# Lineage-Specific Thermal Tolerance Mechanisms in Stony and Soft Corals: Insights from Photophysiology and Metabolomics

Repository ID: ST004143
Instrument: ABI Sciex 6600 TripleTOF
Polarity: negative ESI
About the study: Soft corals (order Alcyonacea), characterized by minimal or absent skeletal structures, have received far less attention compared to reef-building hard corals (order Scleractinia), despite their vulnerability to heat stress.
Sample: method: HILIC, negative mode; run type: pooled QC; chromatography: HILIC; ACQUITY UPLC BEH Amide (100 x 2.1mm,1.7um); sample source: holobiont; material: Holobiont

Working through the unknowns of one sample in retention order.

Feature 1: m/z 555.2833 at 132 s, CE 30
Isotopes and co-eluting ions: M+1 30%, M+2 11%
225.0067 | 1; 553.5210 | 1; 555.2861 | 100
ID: Tentatively the lipid SQMG 16:0 (C25H48O11S, [M-H]-). Estimated probability 0.57.
Peak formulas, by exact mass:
555.2861 C25H47O11S- precursor
225.0067 C6H9O7S-

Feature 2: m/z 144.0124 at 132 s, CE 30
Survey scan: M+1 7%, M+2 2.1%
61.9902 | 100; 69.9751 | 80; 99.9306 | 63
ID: Tentative composition C5H6NO2S-. Another ion of the same compound would help confirm this.

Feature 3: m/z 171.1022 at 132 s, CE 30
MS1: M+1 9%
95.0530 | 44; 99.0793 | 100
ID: Ion formula C9H15O3-; adduct and structure open. A better scan would help confirm this. Much of the strong signal is not assigned to this ion.

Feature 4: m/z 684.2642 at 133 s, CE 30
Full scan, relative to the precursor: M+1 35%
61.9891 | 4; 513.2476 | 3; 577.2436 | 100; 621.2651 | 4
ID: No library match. Ranked ion formulas (unconfirmed): C39H44NO6P2- 0.13.

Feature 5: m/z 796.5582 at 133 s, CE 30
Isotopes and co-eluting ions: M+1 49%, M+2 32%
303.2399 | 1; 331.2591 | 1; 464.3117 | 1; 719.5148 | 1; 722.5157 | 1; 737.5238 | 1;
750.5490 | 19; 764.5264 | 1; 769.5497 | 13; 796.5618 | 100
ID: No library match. No formula scored well. Precursor loses HCN to 769.5497, CH2O2 to 750.5490.

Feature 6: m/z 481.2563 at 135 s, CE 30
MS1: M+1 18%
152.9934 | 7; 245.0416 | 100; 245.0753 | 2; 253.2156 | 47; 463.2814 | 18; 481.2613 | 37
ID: Tentatively the lipid LPG 16:1 (C22H43O9P, [M-H]-). Estimated probability 0.83.
Peak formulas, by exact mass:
481.2613 C22H42O9P- precursor
253.2156 C16H29O2-
245.0416 C6H14O8P-

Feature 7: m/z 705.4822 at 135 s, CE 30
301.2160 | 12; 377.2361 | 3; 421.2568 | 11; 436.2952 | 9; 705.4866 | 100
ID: Tentative composition C41H70O7P-. Another ion of the same compound would help confirm this. Estimated probability 0.69.
Peak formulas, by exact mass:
705.4866 C41H70O7P- precursor
301.2160 C20H29O2-

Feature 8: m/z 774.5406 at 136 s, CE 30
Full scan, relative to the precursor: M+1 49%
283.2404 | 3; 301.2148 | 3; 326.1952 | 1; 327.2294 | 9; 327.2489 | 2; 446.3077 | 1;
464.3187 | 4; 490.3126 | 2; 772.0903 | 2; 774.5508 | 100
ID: C45H77NO7P-; most likely C45H78NO7P as [M-H]-. No structure assigned. Likely class: Glycerophospholipids. A better scan would help confirm this. Estimated probability 0.89.
Peak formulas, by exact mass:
774.5508 C45H77NO7P- precursor
464.3187 C30H42NO3-
301.2148 C20H29O2-
283.2404 C21H31-

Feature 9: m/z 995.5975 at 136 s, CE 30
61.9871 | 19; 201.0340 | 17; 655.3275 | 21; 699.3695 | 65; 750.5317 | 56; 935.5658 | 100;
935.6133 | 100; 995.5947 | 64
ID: Tentative composition C53H88O15P-. Another ion of the same compound would help confirm this. Estimated probability 0.69. The spectrum may be mixed.
Peak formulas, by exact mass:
995.5947 C53H88O15P- precursor
935.5658 C51H84O13P- (loss of C2H4O2)

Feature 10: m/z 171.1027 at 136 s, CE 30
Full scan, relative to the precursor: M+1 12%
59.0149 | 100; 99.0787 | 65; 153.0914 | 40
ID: C9H15O3-; most likely C9H16O3 as [M-H]-. No structure assigned. Estimated probability 0.92.
Peak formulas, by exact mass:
153.0914 C9H13O2- (loss of H2O)
59.0149 C2H3O2-
Possible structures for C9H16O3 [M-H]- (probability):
0.44 4-n-valeryl butyric acid, CCCCC(=O)CCCC(=O)O
0.10 6,6-dimethyl-5-oxoheptanoic acid, CC(C)(C)C(=O)CCCC(=O)O
0.06 6-methyl-5-oxooctanoic acid, CCC(C)C(=O)CCCC(=O)O
0.40 other

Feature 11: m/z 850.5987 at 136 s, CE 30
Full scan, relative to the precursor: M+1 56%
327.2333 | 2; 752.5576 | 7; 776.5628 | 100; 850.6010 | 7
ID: Tentative composition C48H85NO9P-.

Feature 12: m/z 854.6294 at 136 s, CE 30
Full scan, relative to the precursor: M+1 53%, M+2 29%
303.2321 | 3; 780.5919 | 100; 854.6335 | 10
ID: C48H89NO9P-; most likely C46H86NO7P as [M+CH3COO]-. No structure assigned. Likely class: Glycerophospholipids. Estimated probability 0.84.

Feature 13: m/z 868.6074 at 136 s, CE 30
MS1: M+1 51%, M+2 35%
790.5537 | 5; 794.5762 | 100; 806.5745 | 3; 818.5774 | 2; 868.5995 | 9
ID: Tentative composition C48H87NO10P-.

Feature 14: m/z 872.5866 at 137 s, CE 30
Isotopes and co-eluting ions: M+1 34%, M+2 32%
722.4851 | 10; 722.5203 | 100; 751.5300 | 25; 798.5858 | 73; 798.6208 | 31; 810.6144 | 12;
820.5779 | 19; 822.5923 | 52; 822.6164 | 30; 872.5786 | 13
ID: Tentative composition C48H84NNaO9P-. Another ion of the same compound would help confirm this.

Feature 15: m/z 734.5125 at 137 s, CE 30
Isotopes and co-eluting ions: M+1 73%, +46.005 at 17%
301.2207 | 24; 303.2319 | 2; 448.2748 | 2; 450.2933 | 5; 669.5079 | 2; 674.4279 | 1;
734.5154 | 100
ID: Ion formula C42H73NO7P-; adduct and structure open.

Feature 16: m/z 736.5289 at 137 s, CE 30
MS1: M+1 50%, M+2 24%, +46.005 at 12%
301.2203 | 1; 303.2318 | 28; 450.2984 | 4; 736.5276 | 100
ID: Tentative composition C42H75NO7P-.
Peak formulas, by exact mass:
736.5276 C42H75NO7P- precursor
450.2984 C22H45NO6P-
303.2318 C20H31O2-

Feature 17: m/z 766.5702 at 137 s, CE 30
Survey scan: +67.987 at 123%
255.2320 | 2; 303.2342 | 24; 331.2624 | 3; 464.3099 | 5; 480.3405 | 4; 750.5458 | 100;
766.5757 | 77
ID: Probably PC O-36:4, C44H82NO7P, as [M-H]-. Another ion of the same compound would help confirm this. Estimated probability 0.76.
Peak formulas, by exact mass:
766.5757 C44H81NO7P- precursor
750.5458 C43H77NO7P- (loss of CH4)
480.3405 C24H51NO6P-
464.3099 C23H47NO6P-
303.2342 C20H31O2-

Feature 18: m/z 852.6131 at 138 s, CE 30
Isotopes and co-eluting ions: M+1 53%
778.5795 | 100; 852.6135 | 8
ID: Tentative composition C48H87NO9P-.

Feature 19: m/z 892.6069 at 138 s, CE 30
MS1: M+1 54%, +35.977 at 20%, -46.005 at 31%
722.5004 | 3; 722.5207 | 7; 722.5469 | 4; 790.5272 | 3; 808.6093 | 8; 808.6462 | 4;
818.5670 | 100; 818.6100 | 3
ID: Tentative composition C50H87NO10P-. Estimated probability 0.54.
Peak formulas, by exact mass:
818.5670 C47H81NO8P- (loss of C3H6O2)
808.6093 C50H82NO7- (loss of H5O3P)

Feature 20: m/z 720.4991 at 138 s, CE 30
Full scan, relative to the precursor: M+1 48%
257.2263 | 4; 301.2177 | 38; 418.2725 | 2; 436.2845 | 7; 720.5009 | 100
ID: Tentatively the lipid PE O-36:6 (C41H72NO7P, [M-H]-). Estimated probability 0.52.
Peak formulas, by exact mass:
720.5009 C41H71NO7P- precursor
436.2845 C21H43NO6P-
418.2725 C21H41NO5P-
301.2177 C20H29O2-
257.2263 C19H29-

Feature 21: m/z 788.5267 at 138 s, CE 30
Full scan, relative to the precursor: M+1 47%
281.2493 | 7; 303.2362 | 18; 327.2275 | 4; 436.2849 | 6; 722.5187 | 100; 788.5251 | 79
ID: Tentative composition C45H75NO8P-.

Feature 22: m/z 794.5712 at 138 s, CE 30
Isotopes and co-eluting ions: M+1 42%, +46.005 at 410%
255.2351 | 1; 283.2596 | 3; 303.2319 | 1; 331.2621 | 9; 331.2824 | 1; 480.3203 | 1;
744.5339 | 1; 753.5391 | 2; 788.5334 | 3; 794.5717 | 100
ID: C45H81NO8P-; most likely C45H82NO8P as [M-H]-. No structure assigned. Likely class: Glycerophospholipids. A better scan would help confirm this. Estimated probability 0.77.
Peak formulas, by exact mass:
794.5717 C45H81NO8P- precursor
753.5391 C43H78O8P- (loss of C2H3N)
331.2824 C19H39O4-
331.2621 C22H35O2-
303.2319 C20H31O2-

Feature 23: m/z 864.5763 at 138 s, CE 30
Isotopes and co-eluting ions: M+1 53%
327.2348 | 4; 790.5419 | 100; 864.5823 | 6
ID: Ion formula C48H83NO10P-; adduct and structure open.

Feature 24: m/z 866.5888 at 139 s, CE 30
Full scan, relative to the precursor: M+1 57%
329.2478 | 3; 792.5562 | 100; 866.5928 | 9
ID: Tentatively the lipid PC 38:6 (C46H80NO8P, [M+CH3COO]-). What was isolated is the M+2 isotope of that ion. Estimated probability 0.69.

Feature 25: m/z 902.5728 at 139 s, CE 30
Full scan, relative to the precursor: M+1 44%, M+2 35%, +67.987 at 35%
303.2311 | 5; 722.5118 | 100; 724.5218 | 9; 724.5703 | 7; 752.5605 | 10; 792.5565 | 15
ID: Tentative composition C47H85NO13P-. A better scan would help confirm this. Estimated probability 0.81.
Peak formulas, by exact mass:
722.5118 C41H73NO7P-
303.2311 C20H31O2-

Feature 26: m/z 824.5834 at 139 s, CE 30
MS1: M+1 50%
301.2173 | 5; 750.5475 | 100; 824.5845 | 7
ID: Ion formula C46H83NO9P-; adduct and structure open.

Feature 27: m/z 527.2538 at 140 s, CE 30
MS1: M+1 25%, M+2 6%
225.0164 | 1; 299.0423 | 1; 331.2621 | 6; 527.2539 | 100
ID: Probably SQMG 14:0, C23H44O11S, as [M-H]-. A better scan would help confirm this. Estimated probability 0.79.
Peak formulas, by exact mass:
527.2539 C23H43O11S- precursor
331.2621 C22H35O2-
299.0423 C9H15O9S-

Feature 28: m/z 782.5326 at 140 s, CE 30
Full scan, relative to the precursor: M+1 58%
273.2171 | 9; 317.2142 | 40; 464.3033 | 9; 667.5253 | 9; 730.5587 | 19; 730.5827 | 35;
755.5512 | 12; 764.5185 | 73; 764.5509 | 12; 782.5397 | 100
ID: Tentative composition C43H77NO9P-.
Peak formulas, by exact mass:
782.5397 C43H77NO9P- precursor
764.5185 C43H75NO8P- (loss of H2O)
464.3033 C26H42NO6-

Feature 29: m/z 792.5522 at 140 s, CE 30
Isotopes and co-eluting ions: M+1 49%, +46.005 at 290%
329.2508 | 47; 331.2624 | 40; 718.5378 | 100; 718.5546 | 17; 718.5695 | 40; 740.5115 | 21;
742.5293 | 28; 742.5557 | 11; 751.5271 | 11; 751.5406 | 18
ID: Tentative composition C45H79NO8P-.

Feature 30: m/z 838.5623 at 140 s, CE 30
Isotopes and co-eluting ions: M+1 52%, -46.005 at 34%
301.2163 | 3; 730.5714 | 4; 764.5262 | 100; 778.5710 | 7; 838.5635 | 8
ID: Tentative composition C44H82NNaO10P-. Another ion of the same compound would help confirm this.

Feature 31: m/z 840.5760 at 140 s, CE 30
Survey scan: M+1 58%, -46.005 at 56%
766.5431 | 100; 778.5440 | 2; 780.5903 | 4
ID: Tentative composition C46H83NO10P-.

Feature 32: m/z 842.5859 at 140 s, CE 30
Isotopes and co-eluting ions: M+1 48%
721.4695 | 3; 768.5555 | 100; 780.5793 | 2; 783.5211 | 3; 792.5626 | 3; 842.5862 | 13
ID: C46H85NO10P-; most likely C44H82NO8P as [M+CH3COO]-. No structure assigned. Likely class: Glycerophospholipids. Estimated probability 0.88.

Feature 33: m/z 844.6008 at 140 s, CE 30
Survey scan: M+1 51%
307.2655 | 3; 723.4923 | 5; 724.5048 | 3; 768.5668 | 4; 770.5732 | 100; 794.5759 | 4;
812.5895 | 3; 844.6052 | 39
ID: Tentative composition C46H87NO10P-.

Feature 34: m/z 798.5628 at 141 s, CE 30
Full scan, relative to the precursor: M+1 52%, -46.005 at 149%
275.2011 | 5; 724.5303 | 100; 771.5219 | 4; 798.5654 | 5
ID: Tentative composition C42H82NNaO9P-. Another ion of the same compound would help confirm this.
